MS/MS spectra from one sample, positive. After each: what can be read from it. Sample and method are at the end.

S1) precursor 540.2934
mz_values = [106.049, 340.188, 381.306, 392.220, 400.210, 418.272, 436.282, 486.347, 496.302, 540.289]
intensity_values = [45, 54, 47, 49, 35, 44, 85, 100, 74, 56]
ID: Neutral losses: CO2 to 496.302. Low-mass fragments fit 106.049 C3H8NO3+. Retention time: 523 s.

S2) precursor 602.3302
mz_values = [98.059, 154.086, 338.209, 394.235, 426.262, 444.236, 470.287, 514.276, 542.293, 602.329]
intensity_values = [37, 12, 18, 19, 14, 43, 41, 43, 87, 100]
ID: Ion C31H49NNaO9+, likely [M+Na]+ of C31H49NO9; structure open. Another ion of the same compound would help confirm this. Estimated probability 0.73. Retention time: 523 s.
Peak assignments: m/z 98.059 C5H8NO+; m/z 154.086 C8H12NO2+; m/z 338.209 C20H29NNaO2+; m/z 394.235 C23H33NNaO3+; m/z 426.262 C24H37NNaO4+; m/z 444.236 C23H35NNaO6+; m/z 470.287 C26H41NNaO5+; m/z 514.276 C27H41NNaO7+ (C4H8O2 lost); m/z 602.329 C31H49NNaO9+ (precursor)

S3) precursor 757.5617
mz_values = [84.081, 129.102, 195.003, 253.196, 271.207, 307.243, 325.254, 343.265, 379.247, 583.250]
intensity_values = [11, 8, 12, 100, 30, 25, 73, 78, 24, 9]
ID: Low-mass fragments fit 129.102 C6H13N2O+, 84.081 C5H10N+. Retention time: 521 s.

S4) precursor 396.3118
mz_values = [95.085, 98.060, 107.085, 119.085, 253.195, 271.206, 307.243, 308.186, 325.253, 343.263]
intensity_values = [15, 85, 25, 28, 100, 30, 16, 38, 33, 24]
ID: The ion is C23H42NO4+. Estimated probability 0.96. Retention time: 521 s.
Peak assignments: m/z 95.085 C7H11+; m/z 107.085 C8H11+; m/z 119.085 C9H11+; m/z 307.243 C23H31+ (H11NO4 lost); m/z 325.253 C23H33O+ (H9NO3 lost); m/z 343.263 C23H35O2+ (2 H2O + NH3 lost)

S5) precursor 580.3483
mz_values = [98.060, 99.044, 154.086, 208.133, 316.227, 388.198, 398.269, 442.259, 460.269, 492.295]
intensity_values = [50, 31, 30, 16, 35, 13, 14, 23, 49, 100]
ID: Ion C31H50NO9+, likely [M+H]+ of C31H49NO9; structure open. Estimated probability 0.82. Retention time: 522 s.
Peak assignments: m/z 98.060 C5H8NO+; m/z 99.044 C5H7O2+; m/z 154.086 C8H12NO2+; m/z 208.133 C12H18NO2+; m/z 316.227 C20H30NO2+; m/z 388.198 C18H30NO8+; m/z 398.269 C25H36NO3+; m/z 460.269 C26H38NO6+; m/z 492.295 C27H42NO7+ (C4H8O2 lost)

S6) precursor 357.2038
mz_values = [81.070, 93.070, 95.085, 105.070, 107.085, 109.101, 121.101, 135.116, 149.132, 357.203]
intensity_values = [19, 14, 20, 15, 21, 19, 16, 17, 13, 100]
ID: Low-mass fragments fit 149.132 C11H17+, 135.116 C10H15+, 121.101 C9H13+, 109.101 C8H13+, 107.085 C8H11+, 105.070 C8H9+, 95.085 C7H11+, 93.070 C7H9+, 81.070 C6H9+. Retention time: 522 s.

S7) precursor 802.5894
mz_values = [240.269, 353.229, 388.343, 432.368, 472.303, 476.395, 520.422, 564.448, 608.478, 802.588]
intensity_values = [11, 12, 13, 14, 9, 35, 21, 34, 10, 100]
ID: Tentative composition C40H84NO14+. Estimated probability 0.58. Retention time: 519 s.
Structure candidates for C40H83NO14 [M+H]+, most likely first: CCCCCCCCCCCCN(CCOCCOCCOCCOCCOCCO)CCOCCOCCOCCOCCOCCOCCOCCO 30%; CCCCCCCCCCCCN(CCOCCOCCOCCOCCOCCOCCO)CCOCCOCCOCCOCCOCCOCCO 19%; other 51%
Peak assignments: m/z 240.269 C16H34N+; m/z 388.343 C22H46NO4+; m/z 432.368 C24H50NO5+; m/z 476.395 C26H54NO6+; m/z 520.422 C28H58NO7+; m/z 564.448 C30H62NO8+; m/z 802.588 C40H84NO14+ (precursor)

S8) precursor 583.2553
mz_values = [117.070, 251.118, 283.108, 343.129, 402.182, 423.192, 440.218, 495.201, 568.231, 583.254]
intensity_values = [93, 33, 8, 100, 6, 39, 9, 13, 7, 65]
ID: Tentative composition C33H35N4O6+. Estimated probability 0.66. Retention time: 521 s.
Peak assignments: m/z 117.070 C9H9+; m/z 251.118 C16H15N2O+; m/z 283.108 C16H15N2O3+; m/z 343.129 C18H19N2O5+; m/z 402.182 C24H24N3O3+; m/z 423.192 C24H27N2O5+; m/z 440.218 C24H30N3O5+; m/z 583.254 C33H35N4O6+ (precursor)

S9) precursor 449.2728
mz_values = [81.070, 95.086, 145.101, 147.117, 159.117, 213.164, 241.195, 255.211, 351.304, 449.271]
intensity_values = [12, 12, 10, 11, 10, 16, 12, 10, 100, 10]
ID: The ion is C25H38NO6+. What was isolated is the M+1 isotope of that ion. Retention time: 520 s.

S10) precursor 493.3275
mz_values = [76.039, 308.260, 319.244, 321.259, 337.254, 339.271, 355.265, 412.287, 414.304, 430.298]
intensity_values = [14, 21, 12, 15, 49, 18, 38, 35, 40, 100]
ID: Tentative composition C27H45N2O6+. Retention time: 523 s.

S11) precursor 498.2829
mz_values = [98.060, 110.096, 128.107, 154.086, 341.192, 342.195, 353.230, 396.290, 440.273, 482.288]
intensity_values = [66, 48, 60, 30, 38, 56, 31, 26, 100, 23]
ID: Tentative composition C27H41NNaO6+. Another ion of the same compound would help confirm this. Estimated probability 0.76. Retention time: 523 s.
Peak assignments: m/z 98.060 C5H8NO+; m/z 110.096 C7H12N+; m/z 128.107 C7H14NO+; m/z 154.086 C8H12NO2+; m/z 353.230 C18H34NaO5+; m/z 396.290 C26H38NO2+

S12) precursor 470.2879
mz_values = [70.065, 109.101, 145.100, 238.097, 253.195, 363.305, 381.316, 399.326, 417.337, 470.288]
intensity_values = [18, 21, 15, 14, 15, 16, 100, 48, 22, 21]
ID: Tentative composition C26H41NNaO5+. Another ion of the same compound would help confirm this. Retention time: 519 s.

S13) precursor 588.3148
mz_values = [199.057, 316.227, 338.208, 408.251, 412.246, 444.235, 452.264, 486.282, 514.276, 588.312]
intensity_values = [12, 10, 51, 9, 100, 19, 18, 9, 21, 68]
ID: Tentative composition C30H47NNaO9+. Another ion of the same compound would help confirm this. Estimated probability 0.76. Retention time: 520 s.
Peak assignments: m/z 199.057 C7H12NaO5+; m/z 316.227 C20H30NO2+; m/z 338.208 C20H29NNaO2+; m/z 408.251 C24H35NNaO3+; m/z 412.246 C23H35NNaO4+; m/z 444.235 C23H35NNaO6+; m/z 452.264 C24H38NO7+; m/z 486.282 C26H41NNaO6+; m/z 514.276 C27H41NNaO7+ (C3H6O2 lost); m/z 588.312 C30H47NNaO9+ (precursor)

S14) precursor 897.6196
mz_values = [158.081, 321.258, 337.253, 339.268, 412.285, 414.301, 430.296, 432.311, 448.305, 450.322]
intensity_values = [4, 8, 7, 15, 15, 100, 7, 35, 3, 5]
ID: Tentative composition C52H85N2O10+. Another ion of the same compound would help confirm this. Estimated probability 0.57. Retention time: 519 s.
Peak assignments: m/z 321.258 C24H33+; m/z 337.253 C24H33O+; m/z 339.268 C24H35O+; m/z 412.285 C26H38NO3+; m/z 414.301 C26H40NO3+; m/z 430.296 C26H40NO4+; m/z 432.311 C26H42NO4+; m/z 450.322 C26H44NO5+

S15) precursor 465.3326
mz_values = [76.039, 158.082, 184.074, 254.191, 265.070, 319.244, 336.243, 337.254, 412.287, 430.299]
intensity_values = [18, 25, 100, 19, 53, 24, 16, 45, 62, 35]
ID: Low-mass fragments fit 158.082 C7H12NO3+, 76.039 C2H6NO2+. Retention time: 520 s.

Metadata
Species: Burkholderia
Mass spectrometer: Orbitrap ID-X
Preparation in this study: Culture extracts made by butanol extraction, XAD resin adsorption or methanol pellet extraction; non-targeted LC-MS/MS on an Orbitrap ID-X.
This injection: medium: 2S4G; method: Orbitrap ID-X LC-MS/MS; extract: butanol
Study: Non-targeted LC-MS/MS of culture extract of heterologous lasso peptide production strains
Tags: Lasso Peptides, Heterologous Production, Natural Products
